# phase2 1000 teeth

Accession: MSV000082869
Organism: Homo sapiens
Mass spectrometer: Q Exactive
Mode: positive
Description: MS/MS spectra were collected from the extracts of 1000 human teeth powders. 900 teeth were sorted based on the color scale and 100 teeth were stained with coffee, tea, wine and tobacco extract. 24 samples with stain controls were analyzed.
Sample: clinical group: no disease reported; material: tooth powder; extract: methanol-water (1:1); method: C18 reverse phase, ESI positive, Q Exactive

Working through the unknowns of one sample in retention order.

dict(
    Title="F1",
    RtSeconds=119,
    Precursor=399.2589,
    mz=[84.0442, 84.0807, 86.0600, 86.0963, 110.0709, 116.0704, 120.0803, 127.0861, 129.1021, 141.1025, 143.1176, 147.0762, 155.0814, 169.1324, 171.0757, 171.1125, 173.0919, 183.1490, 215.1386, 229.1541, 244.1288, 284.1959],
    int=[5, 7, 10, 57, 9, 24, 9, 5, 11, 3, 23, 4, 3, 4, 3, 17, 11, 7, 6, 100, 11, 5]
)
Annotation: Tentatively Ile-Gly-Leu-Pro, CCC(C)C(N)C(=O)NCC(=O)NC(CC(C)C)C(=O)N1CCCC1C(=O)O or a related isomer (C19H34N4O5, [M+H]+).
Peak assignments: 84.0442 C4H6NO+; 84.0807 C5H10N+; 86.0600 C4H8NO+; 86.0963 C5H12N+; 110.0709 C5H8N3+; 116.0704 C5H10NO2+; 120.0803 C8H10N+; 127.0861 C6H11N2O+; 129.1021 C6H13N2O+; 143.1176 C7H15N2O+; 147.0762 C5H11N2O3+; 169.1324 C9H17N2O+; 171.1125 C8H15N2O2+; 173.0919 C7H13N2O3+; 183.1490 C10H19N2O+; 215.1386 C10H19N2O3+ loss of C9H16N2O2; 229.1541 C11H21N2O3+ loss of C8H14N2O2; 244.1288 C10H18N3O4+ loss of C9H17NO; 284.1959 C14H26N3O3+ loss of C5H9NO2

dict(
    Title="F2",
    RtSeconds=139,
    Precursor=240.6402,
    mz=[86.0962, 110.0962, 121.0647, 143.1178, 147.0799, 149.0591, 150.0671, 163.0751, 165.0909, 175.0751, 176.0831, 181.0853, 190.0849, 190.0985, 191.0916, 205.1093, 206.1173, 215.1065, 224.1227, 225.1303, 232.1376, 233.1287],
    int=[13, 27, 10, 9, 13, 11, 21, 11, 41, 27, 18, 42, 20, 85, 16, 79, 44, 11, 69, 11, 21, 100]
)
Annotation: No confident match or formula.

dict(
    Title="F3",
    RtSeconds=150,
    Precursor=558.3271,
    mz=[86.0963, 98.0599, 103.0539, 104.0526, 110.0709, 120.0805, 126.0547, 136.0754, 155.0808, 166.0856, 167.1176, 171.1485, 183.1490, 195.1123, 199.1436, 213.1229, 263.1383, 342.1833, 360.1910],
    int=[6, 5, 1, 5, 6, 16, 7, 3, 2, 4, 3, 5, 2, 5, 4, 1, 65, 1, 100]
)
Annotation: Tentatively CC(C)C(N)C(=O)NC(C(=O)N1CCCC1C(=O)N1CCCC1C(=O)NC(Cc1ccccc1)C(=O)O)C(C)C or a related isomer (C29H43N5O6, [M+H]+). Likely class: Polypeptides.
Peak assignments: 86.0963 C5H12N+; 98.0599 C5H8NO+; 110.0709 C5H8N3+; 120.0805 C8H10N+; 126.0547 C6H8NO2+; 171.1485 C9H19N2O+; 195.1123 C10H15N2O2+; 263.1383 C14H19N2O3+; 360.1910 C19H26N3O4+ loss of C10H18N2O2
Chance of each structure for C29H43N5O6 [M+H]+: CC(C)C(N)C(=O)NC(C(=O)N1CCCC1C(=O)N1CCCC1C(=O)NC(Cc1ccccc1)C(=O)O)C(C)C 0.67; none of these 0.33

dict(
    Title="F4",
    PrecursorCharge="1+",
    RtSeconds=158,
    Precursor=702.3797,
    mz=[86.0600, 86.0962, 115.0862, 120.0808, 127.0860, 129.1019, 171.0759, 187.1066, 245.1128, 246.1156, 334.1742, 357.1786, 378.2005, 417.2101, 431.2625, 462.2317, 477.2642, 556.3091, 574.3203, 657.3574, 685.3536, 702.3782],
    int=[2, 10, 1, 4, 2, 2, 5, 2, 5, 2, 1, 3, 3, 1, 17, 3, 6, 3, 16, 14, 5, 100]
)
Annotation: Tentative composition C32H53N7NaO9+. Another ion of the same compound would help confirm this.
Peak assignments: 86.0600 C4H8NO+; 86.0962 C5H12N+; 115.0862 C5H11N2O+; 120.0808 C8H10N+; 127.0860 C6H11N2O+; 129.1019 C6H13N2O+; 171.0759 C7H11N2O3+; 187.1066 C8H15N2O3+; 657.3574 C31H50N6NaO8+ loss of CH3NO; 685.3536 C32H50N6NaO9+ loss of NH3; 702.3782 C32H53N7NaO9+ precursor

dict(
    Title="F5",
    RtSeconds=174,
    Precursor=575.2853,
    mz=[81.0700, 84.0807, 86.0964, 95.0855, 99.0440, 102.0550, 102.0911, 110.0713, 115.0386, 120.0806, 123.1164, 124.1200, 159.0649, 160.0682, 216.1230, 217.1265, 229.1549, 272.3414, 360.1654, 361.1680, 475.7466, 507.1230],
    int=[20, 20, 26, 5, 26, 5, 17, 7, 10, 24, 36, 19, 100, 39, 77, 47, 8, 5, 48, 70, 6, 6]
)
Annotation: Tentative composition C27H44NO12+. What was isolated is the M+1 isotope of that ion.

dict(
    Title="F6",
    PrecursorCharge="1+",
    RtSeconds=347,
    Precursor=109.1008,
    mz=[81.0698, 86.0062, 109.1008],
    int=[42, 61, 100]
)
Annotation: The ion is C8H13+.

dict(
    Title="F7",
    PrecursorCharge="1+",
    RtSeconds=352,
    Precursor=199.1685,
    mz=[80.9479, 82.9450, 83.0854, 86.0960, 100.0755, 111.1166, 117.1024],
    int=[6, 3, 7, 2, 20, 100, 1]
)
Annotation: Likely formula C12H22O2 ([M+H]+, ion C12H23O2+).
Peak assignments: 83.0854 C6H11+ loss of C6H12O2; 111.1166 C8H15+ loss of C4H8O2
Chance of each structure for C12H22O2 [M+H]+: 1-Octen-3-yl butyrate, C=CC(CCCCC)OC(=O)CCC 0.12; none of these 0.88

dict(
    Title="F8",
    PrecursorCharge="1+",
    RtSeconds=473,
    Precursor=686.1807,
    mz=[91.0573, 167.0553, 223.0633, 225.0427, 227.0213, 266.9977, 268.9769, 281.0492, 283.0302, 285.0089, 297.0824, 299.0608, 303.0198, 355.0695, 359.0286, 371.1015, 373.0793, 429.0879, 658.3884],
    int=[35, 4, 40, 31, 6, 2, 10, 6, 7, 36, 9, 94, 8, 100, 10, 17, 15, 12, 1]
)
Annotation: Likely siloxane background ion.
